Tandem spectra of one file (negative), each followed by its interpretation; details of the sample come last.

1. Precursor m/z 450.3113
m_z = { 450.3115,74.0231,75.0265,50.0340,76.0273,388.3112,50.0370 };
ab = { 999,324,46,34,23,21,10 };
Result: Likely Glycoursodeoxycholic acid, CC(CCC(=O)NCC(=O)O)C1CCC2C3C(O)CC4CC(O)CCC4(C)C3CCC12C or a close isomer (C26H43NO5, [M-H]-). Likely class: Steroids and steroid derivatives. What was isolated is the M+2 isotope of that ion. Elutes at 4.9 min. Collision energy 30.

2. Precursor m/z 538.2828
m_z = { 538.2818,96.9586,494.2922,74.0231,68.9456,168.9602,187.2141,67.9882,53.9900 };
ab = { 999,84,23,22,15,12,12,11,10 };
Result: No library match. Formula: undetermined. Mass differences fit CO2 to 494.2922. By mass alone: 74.0231 C2H4NO2-. Elutes at 5.1 min. Collision energy 30.

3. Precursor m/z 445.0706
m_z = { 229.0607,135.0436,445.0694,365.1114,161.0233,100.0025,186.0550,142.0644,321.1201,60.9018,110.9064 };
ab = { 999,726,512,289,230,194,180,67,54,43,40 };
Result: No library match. Formula: undetermined. Mass differences fit SO3 to 365.1114. By mass alone: 142.0644 C10H8N-, 100.0025 C3H2NO3-. Elutes at 4.8 min. Collision energy 30.

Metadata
Source: Homo sapiens
Instrument: Thermo Q Exactive Plus Orbitrap
Method: HILIC, negative mode
Material: jejunum lumen supernatant
Time: time point 16
This injection: factor: Time point 16
Data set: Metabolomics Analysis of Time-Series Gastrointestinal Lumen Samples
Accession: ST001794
